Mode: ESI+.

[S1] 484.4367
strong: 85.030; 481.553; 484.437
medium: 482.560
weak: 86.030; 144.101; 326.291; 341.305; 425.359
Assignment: Best ion formula, uncertain: C29H58NO4+. Retention 591 s.

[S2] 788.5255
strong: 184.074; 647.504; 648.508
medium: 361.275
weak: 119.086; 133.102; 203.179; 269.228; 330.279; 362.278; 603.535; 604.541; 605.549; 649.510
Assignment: Ion formula C45H75NO8P+; adduct and structure open. Retention 616 s.

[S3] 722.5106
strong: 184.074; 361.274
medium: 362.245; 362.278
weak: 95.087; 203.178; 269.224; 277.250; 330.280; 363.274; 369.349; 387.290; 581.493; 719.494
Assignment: Best ion formula, uncertain: C41H73NO7P+. A better scan would help confirm this. Retention 649 s.

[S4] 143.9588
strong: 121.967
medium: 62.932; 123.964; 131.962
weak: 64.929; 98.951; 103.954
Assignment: Likely inorganic or metal-containing ion. Retention 696 s.

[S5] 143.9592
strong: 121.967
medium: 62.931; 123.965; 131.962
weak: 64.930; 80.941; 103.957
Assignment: Likely inorganic or metal-containing ion. Retention 735 s.

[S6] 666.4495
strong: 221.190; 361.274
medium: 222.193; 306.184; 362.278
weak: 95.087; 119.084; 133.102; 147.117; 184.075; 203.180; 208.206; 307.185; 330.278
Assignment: Fragments with one fitting formula: 133.102 C10H13+. No formula scored well. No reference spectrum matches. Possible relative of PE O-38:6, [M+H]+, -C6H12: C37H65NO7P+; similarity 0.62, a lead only. Retention 578 s.

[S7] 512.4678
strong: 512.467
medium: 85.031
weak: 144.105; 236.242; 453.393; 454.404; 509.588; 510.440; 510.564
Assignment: Ion formula C31H62NO4+; adduct and structure open. A better scan would help confirm this. Retention 653 s.

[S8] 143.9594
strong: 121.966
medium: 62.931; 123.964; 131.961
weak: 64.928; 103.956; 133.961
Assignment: Likely inorganic or metal-containing ion. Retention 724 s.

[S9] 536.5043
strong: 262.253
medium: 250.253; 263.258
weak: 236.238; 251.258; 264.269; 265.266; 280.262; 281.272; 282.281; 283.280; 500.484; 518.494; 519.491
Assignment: Ion formula C34H66NO3+; adduct and structure open. Retention 653 s.

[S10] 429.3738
strong: 165.091 [C10H13O2+]
medium: 163.112 [C11H15O+]; 177.091; 191.107 [C12H15O2+]; 205.123 [C13H17O2+]; 429.373 [precursor]
weak: 135.082 [C9H11O+]; 137.095; 149.097 [C10H13O+]; 166.094; 175.111; 177.128 [C12H17O+]; 219.137; 233.153
Assignment: C29H49O2+; most likely C29H48O2 as [M+H]+. No structure assigned. Retention 640 s.
Candidates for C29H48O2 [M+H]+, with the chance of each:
  C=C(C)CCCC(C)CCCC(C)CCCC1(C)CCc2c(C)c(O)c(C)c(C)c2O1, p=0.30
  C=C(C)C(CCC(C)CCCC(C)C)CCC1(C)CCc2c(C)c(O)c(C)c(C)c2O1, p=0.03
  none of these, p=0.67

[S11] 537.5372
strong: 282.280 [C18H36NO+]
medium: 281.294; 283.283; 299.306 [C18H39N2O+]
weak: 254.249; 284.287; 300.308; 535.324; 537.536 [precursor]
Assignment: Tentatively N-[2-(hexadecanoylamino)ethyl]hexadecanamide, CCCCCCCCCCCCCCCC(=O)NCCNC(=O)CCCCCCCCCCCCCCC or a related isomer (C34H68N2O2, [M+H]+). Likely class: Fatty Acyls. Retention 717 s.
Candidates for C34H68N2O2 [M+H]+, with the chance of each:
  N-[2-(hexadecanoylamino)ethyl]hexadecanamide, CCCCCCCCCCCCCCCC(=O)NCCNC(=O)CCCCCCCCCCCCCCC, p=0.68
  none of these, p=0.32

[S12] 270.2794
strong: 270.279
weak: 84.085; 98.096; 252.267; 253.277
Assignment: Ion formula C17H36NO+; adduct and structure open. A better scan would help confirm this. Retention 568 s.

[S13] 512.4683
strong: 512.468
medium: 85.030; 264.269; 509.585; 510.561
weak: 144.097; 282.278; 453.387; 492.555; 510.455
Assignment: Ion formula C31H62NO4+; adduct and structure open. A better scan would help confirm this. Retention 642 s.

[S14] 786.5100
strong: 184.073
medium: 164.010; 645.484; 743.463; 786.511 [precursor]
weak: 120.967; 146.982; 185.080; 603.534; 623.505 [C41H67O4+]; 646.488 [C42H64NO4+]; 647.497; 724.501; 783.570
Assignment: Best ion formula, uncertain: C45H73NO8P+. A better scan would help confirm this. Retention 629 s.

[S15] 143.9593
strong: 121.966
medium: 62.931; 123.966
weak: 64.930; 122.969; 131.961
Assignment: Likely inorganic or metal-containing ion. Retention 718 s.

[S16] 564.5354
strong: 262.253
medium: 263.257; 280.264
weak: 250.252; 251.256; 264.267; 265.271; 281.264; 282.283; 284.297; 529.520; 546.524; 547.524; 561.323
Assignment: Ion formula C36H70NO3+; adduct and structure open. A better scan would help confirm this. Retention 687 s.

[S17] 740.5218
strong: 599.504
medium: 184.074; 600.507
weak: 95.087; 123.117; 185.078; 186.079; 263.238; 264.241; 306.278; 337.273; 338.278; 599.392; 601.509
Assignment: Ion formula C41H75NO8P+; adduct and structure open. Retention 644 s.

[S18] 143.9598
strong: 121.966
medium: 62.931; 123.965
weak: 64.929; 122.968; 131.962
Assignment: Likely inorganic or metal-containing ion. Retention 719 s.

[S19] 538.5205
strong: 264.270 [C18H34N+]
medium: 265.272; 282.278; 536.617
weak: 85.030; 252.268; 253.271; 256.260; 266.275; 282.318; 283.287; 520.510; 535.322; 536.332
Assignment: C34H68NO3+; most likely C34H67NO3 as [M+H]+. No structure assigned. A better scan would help confirm this. Retention 680 s.

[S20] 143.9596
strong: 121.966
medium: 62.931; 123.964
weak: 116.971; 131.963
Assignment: Likely inorganic or metal-containing ion. Retention 682 s.

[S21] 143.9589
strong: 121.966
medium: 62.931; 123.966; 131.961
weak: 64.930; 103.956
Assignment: Likely inorganic or metal-containing ion. Retention 693 s.

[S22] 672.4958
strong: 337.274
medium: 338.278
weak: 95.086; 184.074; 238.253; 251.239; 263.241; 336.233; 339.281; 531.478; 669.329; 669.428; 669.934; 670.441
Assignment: Ion formula C37H71NO7P+; adduct and structure open. Retention 643 s.

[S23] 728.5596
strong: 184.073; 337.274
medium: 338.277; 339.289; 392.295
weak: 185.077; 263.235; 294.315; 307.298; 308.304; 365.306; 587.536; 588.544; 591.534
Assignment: Ion formula C41H79NO7P+; adduct and structure open. Retention 603 s.

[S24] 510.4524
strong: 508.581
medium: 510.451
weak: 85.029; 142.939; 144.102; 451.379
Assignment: Best ion formula, uncertain: C31H60NO4+. Retention 594 s.

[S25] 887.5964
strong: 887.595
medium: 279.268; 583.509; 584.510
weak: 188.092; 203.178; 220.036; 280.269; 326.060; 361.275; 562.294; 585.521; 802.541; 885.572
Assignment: No formula scored well. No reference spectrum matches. Retention 659 s.

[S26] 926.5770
strong: 623.504 [C34H72O7P+]
medium: 337.274 [C21H37O3+]; 624.507
weak: 188.091; 206.102; 220.036; 286.069; 304.080 [C8H19NO9P+]; 338.278; 625.511; 842.533; 843.534; 890.557; 926.578 [precursor]
Assignment: Tentatively CCC=CCC=CCC=CCC=CCC=CCC=CCCC(=O)OC(COC(=O)CCCCCCCCCCCCCCC)COP(=O)(O)OCCNCC1(O)OCC(O)C(O)C1O or a related isomer (C49H84NO13P, [M+H]+). Retention 606 s.
Candidates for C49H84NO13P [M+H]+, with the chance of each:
  CCC=CCC=CCC=CCC=CCC=CCC=CCCC(=O)OC(COC(=O)CCCCCCCCCCCCCCC)COP(=O)(O)OCCNCC1(O)OCC(O)C(O)C1O, p=0.56
  none of these, p=0.44

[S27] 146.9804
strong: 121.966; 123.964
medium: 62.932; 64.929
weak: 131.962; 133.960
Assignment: Likely inorganic or metal-containing ion. Retention 715 s.

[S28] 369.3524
strong: 147.117 [C11H15+]; 161.132 [C12H17+]
medium: 95.086 [C7H11+]; 105.071 [C8H9+]; 107.086 [C8H11+]; 109.102 [C8H13+]; 119.087 [C9H11+]; 121.102 [C9H13+]; 123.117 [C9H15+]; 133.101 [C10H13+]; 135.118 [C10H15+]; 149.133 [C11H17+]; 175.149 [C13H19+]; 369.354 [precursor]
Assignment: Tentatively Cholesterol, CC(C)CCCC(C)C1CCC2C3CC=C4CC(O)CCC4(C)C3CCC12C (C27H46O, [M+H-H2O]+). Retention 661 s.
Candidates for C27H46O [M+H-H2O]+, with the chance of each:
  Cholesterol, CC(C)CCCC(C)C1CCC2C3CC=C4CC(O)CCC4(C)C3CCC12C, p=0.60
  none of these, p=0.40

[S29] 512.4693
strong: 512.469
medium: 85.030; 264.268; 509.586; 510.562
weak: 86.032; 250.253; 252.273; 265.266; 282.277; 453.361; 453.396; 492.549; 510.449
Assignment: Best ion formula, uncertain: C31H62NO4+. A better scan would help confirm this. Retention 643 s.

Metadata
Source given for the study: food metagenome
Instrument: maXis
Material: beef heart 7
Method: dilution 5x
Dataset: GFOP - subsets - Qemistree
